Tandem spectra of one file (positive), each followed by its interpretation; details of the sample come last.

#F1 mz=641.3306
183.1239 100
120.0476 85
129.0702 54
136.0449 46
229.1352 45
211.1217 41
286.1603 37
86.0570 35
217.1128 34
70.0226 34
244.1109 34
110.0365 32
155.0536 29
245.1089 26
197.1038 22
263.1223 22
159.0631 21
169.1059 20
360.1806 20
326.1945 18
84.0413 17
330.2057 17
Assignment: Formula: undetermined. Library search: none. RT = 3.3 min

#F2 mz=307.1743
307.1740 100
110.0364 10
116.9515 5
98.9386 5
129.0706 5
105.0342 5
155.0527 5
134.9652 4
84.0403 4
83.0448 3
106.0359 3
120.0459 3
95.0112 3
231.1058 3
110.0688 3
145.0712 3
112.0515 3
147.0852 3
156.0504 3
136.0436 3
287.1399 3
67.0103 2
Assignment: Formula: undetermined. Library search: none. RT = 4.1 min

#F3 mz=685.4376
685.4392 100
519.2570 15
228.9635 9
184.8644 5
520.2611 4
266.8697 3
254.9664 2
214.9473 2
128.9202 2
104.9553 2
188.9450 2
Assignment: Composition C42H63NaO4P+; not identified further. Another ion of the same compound would help confirm this. RT = 6.5 min

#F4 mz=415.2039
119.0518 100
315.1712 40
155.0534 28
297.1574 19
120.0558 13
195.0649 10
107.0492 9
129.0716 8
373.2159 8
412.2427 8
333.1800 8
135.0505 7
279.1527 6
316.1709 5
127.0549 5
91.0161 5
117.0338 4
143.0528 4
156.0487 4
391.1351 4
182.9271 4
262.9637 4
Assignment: Small ions: 127.0549 C10H7+, 107.0492 C7H7O+. Formula: undetermined. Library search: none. RT = 4.6 min

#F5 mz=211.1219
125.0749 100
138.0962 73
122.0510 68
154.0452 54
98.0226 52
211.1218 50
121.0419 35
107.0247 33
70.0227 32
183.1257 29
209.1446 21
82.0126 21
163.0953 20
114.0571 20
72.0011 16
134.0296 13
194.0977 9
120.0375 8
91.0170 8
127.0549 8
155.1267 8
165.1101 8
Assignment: Mass differences fit CO to 183.1257. Small ions: 127.0549 C10H7+. Formula: undetermined. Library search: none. RT = 4.2 min

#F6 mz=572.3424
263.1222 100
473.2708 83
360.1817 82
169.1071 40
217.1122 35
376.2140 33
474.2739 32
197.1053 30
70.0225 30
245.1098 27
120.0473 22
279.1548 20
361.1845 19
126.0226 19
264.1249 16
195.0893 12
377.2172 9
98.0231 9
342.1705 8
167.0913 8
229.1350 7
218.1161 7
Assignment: Small ions: 98.0231 C4H4NO2+. Formula: undetermined. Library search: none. RT = 3.2 min

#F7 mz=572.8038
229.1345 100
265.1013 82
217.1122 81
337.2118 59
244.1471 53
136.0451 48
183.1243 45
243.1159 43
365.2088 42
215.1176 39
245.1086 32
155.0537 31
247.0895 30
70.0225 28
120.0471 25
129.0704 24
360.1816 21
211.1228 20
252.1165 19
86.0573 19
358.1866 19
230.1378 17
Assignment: Formula: undetermined. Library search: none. RT = 3.0 min

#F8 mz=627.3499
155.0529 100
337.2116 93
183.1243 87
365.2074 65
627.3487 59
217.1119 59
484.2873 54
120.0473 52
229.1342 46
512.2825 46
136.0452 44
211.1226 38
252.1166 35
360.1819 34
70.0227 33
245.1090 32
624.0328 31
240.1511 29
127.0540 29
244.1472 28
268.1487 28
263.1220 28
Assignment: Small ions: 127.0540 C10H7+. Formula: undetermined. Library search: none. RT = 3.1 min

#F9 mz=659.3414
344.1702 100
227.0824 52 C13H11N2O2+
169.0705 44 C5H13O6+
199.0847 28
141.0721 28
659.3401 21 C32H47N6O9+ precursor
345.1732 20
229.0981 20 C13H13N2O2+
120.0475 17
491.2456 13 C19H35N6O9+
217.1123 11
245.1076 11 C17H13N2+
70.0224 10
316.1521 10
247.1106 10
298.1407 8 C13H20N3O5+
228.0853 7
326.1586 6
170.0738 5
492.2485 4
413.2104 4
588.3028 4
Assignment: Best ion formula, uncertain: C32H47N6O9+. This spectrum alone may not be enough to confirm it. Estimated probability 0.63. RT = 3.0 min.
Structure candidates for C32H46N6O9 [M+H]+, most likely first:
- CC(N)C(=O)N1CCCC1C(=O)NC(Cc1ccccc1)C(=O)N1CCCC1C(=O)NC(CCC(=O)O)C(=O)NC(C(=O)O)C(C)C (in silico): 13%
- other: 87%

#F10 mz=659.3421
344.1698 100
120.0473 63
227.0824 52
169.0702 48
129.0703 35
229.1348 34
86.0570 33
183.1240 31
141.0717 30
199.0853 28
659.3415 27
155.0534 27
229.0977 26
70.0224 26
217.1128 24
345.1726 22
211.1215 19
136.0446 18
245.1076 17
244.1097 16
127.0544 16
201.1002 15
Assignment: Small ions: 127.0544 C10H7+. Formula: undetermined. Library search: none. RT = 3.0 min

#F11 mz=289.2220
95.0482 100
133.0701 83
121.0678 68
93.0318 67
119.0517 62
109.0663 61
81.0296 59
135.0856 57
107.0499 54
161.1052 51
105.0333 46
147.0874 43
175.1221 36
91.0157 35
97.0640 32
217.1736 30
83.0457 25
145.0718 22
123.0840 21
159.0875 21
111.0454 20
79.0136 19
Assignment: Formula: undetermined. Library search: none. RT = 3.9 min

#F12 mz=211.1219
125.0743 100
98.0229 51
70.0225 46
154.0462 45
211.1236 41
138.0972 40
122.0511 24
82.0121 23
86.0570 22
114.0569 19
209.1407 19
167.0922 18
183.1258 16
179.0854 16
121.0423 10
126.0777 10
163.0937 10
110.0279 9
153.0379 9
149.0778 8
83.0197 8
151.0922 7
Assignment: Mass differences fit CO to 183.1258. Formula: undetermined. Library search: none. RT = 4.3 min

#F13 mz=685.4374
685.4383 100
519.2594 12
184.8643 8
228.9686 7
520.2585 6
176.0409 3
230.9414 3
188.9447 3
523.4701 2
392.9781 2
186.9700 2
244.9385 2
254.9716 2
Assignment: Composition C42H63NaO4P+; not identified further. Another ion of the same compound would help confirm this. RT = 6.4 min

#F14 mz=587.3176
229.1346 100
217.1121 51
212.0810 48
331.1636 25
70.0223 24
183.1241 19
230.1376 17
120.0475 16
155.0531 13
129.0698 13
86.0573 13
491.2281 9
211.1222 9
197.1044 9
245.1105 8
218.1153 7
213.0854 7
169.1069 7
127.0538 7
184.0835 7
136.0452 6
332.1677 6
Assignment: Small ions: 127.0538 C10H7+. Formula: undetermined. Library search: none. RT = 3.1 min

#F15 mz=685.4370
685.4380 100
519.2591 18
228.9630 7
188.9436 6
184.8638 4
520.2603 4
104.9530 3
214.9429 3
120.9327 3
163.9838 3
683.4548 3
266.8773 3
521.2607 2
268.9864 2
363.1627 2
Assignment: Composition C42H63NaO4P+; not identified further. Another ion of the same compound would help confirm this. RT = 6.4 min

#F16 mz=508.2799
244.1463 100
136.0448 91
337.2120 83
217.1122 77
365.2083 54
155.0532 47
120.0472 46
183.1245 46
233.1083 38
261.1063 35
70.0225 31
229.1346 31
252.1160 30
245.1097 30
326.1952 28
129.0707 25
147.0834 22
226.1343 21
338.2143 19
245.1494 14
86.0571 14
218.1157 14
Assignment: Formula: undetermined. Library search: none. RT = 3.0 min

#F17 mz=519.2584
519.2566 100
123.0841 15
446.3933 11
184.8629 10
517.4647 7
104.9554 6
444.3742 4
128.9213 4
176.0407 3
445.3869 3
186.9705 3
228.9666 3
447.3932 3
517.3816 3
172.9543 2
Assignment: Best ion formula, uncertain: C27H34F3N4O3+. A better scan would help confirm this. RT = 6.5 min

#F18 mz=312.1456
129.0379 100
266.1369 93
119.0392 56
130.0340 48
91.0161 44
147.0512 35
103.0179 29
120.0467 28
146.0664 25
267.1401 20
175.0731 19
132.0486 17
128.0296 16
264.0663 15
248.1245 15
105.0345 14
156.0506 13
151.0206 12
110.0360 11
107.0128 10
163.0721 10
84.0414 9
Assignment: Best ion formula, uncertain: C15H22NO6+. A better scan would help confirm this. Some main peaks are unassigned, so the spectrum may be mixed. RT = 3.4 min

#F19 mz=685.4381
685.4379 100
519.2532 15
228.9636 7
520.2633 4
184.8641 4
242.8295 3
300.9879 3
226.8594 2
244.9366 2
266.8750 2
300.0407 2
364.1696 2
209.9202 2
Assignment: Best ion formula, uncertain: C42H63NaO4P+. Another ion of the same compound would help confirm this. RT = 6.5 min

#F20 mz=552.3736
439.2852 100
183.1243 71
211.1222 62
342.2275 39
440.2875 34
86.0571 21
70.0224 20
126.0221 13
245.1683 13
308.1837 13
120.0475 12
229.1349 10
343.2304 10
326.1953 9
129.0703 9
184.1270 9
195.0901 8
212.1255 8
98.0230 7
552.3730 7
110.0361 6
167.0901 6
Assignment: Small ions: 98.0230 C4H4NO2+. Formula: undetermined. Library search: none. RT = 3.2 min

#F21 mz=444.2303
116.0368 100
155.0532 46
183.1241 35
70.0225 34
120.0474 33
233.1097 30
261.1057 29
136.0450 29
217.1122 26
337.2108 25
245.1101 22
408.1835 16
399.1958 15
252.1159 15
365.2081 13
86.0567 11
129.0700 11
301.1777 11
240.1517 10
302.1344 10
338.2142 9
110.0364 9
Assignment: Formula: undetermined. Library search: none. RT = 3.3 min

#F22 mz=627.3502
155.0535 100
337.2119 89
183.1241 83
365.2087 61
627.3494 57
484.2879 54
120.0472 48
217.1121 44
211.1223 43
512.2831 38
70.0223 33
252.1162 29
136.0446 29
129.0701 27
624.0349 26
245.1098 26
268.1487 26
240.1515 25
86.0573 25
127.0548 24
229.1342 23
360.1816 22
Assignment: Small ions: 127.0548 C10H7+. Formula: undetermined. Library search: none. RT = 3.1 min

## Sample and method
Sample origin: Paenibacillus
Acquired on: impact HD
Sample: time: 96 h; material: bacterial culture extract; treatment: coffee extract; medium: Nutrient Broth
Title: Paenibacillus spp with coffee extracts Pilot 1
